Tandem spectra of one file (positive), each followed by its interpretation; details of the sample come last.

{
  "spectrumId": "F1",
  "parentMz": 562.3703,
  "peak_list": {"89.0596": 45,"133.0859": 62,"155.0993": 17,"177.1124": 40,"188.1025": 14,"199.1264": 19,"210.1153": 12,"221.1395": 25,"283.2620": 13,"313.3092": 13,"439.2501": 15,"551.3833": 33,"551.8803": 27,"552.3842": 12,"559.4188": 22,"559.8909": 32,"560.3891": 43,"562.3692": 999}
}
Fragments with one fitting formula: 89.0596 C4H9O2+. Possible markers: 89.0596 (polyethylene glycol unit). Elutes at 7.5 min.

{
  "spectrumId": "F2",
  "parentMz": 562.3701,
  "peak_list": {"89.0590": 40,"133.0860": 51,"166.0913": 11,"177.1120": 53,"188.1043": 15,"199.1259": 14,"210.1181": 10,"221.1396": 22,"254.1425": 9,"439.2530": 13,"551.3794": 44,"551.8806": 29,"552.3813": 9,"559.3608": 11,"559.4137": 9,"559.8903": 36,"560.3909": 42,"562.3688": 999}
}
Fragments with one fitting formula: 89.0590 C4H9O2+. Possible markers: 89.0590 (polyethylene glycol unit). Elutes at 7.5 min.

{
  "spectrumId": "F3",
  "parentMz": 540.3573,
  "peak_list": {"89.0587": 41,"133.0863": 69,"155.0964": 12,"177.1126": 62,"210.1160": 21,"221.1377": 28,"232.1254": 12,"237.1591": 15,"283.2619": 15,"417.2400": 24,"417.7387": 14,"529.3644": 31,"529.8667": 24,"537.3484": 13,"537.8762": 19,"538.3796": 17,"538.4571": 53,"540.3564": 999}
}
No annotation. Elutes at 7.5 min.

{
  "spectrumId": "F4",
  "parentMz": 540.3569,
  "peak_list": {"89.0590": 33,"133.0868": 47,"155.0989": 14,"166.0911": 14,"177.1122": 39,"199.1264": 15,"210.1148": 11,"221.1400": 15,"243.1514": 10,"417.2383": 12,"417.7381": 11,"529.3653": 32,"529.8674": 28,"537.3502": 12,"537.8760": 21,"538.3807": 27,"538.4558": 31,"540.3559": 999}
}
Fragments with one fitting formula: 89.0590 C4H9O2+. Possible markers: 89.0590 (polyethylene glycol unit). Elutes at 7.5 min.

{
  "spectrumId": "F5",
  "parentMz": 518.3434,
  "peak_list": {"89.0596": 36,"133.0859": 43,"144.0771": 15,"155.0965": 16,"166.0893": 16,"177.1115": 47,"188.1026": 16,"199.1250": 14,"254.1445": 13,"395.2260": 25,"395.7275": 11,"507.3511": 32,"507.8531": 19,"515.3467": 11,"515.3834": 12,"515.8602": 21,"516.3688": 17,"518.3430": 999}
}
Fragments with one fitting formula: 89.0596 C4H9O2+. Possible markers: 89.0596 (polyethylene glycol unit). Elutes at 7.5 min.

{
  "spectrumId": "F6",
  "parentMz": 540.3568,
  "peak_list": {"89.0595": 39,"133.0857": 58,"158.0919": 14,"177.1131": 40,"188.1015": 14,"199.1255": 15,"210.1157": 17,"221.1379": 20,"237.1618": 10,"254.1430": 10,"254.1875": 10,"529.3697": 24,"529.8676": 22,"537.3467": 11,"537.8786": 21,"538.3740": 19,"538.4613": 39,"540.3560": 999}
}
Fragments with one fitting formula: 158.0919 C6H12N3O2+, 89.0595 C4H9O2+. Possible markers: 89.0595 (polyethylene glycol unit). Elutes at 7.5 min.

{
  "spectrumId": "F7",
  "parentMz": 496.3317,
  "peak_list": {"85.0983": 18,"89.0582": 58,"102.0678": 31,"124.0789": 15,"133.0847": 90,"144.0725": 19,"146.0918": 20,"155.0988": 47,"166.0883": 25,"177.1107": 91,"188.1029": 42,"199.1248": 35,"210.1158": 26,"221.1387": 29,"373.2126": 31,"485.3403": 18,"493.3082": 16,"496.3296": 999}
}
Fragments with one fitting formula: 146.0918 C5H12N3O2+. Elutes at 7.5 min.

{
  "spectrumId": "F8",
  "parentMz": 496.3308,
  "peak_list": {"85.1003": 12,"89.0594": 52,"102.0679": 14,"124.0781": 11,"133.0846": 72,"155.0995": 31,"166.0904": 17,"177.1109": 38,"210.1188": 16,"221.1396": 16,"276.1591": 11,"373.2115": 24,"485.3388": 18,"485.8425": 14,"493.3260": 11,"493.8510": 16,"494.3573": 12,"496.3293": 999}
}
Fragments with one fitting formula: 89.0594 C4H9O2+, 85.1003 C6H13+. Possible markers: 89.0594 (polyethylene glycol unit). Elutes at 7.5 min.

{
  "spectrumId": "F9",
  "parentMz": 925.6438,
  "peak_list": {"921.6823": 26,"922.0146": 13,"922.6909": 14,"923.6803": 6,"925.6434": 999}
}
Best ion formula, uncertain: C46H94NaO16+. This ion alone may not settle the call. Elutes at 7.5 min.

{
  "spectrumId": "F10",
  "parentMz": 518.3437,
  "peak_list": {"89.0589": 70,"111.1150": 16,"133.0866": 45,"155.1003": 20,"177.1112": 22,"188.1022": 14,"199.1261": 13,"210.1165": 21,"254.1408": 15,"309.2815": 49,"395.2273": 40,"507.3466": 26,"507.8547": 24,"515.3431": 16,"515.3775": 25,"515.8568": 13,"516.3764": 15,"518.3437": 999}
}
Fragments with one fitting formula: 89.0589 C4H9O2+. Possible markers: 89.0589 (polyethylene glycol unit). Elutes at 7.5 min.

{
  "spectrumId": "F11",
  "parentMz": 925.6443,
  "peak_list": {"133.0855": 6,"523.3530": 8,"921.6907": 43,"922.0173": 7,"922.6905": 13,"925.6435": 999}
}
Best ion formula, uncertain: C46H94NaO16+. This ion alone may not settle the call. Elutes at 7.5 min.

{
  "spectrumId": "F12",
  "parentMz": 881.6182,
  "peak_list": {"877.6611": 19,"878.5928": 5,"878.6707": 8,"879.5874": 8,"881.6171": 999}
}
Best ion formula, uncertain: C44H90NaO15+. This ion alone may not settle the call. Elutes at 7.6 min.

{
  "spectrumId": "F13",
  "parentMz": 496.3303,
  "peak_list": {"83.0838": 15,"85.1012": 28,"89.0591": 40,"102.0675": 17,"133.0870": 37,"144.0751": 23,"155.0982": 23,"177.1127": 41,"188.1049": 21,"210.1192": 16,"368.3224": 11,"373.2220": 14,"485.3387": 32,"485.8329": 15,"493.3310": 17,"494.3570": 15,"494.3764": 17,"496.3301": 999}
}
Fragments with one fitting formula: 89.0591 C4H9O2+, 85.1012 C6H13+. Possible markers: 89.0591 (polyethylene glycol unit). Elutes at 7.6 min.

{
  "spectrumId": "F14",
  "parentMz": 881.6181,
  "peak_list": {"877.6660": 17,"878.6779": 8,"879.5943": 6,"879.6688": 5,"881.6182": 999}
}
Best ion formula, uncertain: C44H90NaO15+. This ion alone may not settle the call. Elutes at 7.6 min.

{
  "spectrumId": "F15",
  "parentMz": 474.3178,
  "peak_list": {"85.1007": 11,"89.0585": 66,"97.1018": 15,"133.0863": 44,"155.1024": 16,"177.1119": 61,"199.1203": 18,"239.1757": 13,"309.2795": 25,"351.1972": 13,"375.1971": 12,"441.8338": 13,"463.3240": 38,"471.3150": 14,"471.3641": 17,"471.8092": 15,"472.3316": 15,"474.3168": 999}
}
Fragments with one fitting formula: 85.1007 C6H13+. Elutes at 7.6 min.

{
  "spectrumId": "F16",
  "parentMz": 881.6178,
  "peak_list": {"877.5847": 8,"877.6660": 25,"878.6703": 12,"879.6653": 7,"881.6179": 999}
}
Best ion formula, uncertain: C44H90NaO15+. This ion alone may not settle the call. Elutes at 7.6 min.

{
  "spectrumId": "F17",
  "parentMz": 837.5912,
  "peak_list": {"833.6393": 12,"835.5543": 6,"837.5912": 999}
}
Best ion formula, uncertain: C42H86NaO14+. This ion alone may not settle the call. Elutes at 7.6 min.

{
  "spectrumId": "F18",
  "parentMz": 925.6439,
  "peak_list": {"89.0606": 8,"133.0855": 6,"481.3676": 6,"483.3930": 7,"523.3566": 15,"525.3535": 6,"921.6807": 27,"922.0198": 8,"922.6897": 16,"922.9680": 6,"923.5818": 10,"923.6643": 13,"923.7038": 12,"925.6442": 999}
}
Best ion formula, uncertain: C46H94NaO16+. This ion alone may not settle the call. Elutes at 7.6 min.

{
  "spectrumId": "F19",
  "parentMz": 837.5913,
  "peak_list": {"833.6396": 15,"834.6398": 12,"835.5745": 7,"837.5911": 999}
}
Best ion formula, uncertain: C42H86NaO14+. This ion alone may not settle the call. Elutes at 7.6 min.

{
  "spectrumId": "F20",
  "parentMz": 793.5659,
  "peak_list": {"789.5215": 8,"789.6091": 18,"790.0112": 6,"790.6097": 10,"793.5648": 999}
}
Best ion formula, uncertain: C40H82NaO13+. This ion alone may not settle the call. Elutes at 7.6 min.

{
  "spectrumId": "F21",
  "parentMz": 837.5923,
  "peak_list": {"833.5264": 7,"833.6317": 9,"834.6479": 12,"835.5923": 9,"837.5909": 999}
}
Best ion formula, uncertain: C42H86NaO14+. This ion alone may not settle the call. Elutes at 7.6 min.

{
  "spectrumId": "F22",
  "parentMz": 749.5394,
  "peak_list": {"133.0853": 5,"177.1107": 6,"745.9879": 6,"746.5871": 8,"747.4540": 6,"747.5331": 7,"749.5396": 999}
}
Best ion formula, uncertain: C38H78NaO12+. This ion alone may not settle the call. Elutes at 7.6 min.

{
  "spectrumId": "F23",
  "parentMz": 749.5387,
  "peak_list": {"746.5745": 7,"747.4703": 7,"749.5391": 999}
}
Best ion formula, uncertain: C38H78NaO12+. This ion alone may not settle the call. Elutes at 7.6 min.

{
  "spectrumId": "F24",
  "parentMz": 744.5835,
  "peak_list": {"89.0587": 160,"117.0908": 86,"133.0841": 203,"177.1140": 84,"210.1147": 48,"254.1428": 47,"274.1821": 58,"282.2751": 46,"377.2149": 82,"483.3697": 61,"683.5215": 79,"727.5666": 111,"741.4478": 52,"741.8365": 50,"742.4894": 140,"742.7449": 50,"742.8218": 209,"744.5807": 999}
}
Best ion formula, uncertain: C38H82NO12+. A better scan would help confirm this. Elutes at 7.6 min.

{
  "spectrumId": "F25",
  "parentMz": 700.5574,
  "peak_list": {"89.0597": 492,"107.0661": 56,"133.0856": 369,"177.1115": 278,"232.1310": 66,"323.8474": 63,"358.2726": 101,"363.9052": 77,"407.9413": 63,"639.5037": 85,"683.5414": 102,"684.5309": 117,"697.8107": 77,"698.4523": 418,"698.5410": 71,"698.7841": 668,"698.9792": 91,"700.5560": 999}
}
Best ion formula, uncertain: C36H78NO11+. Elutes at 7.7 min.
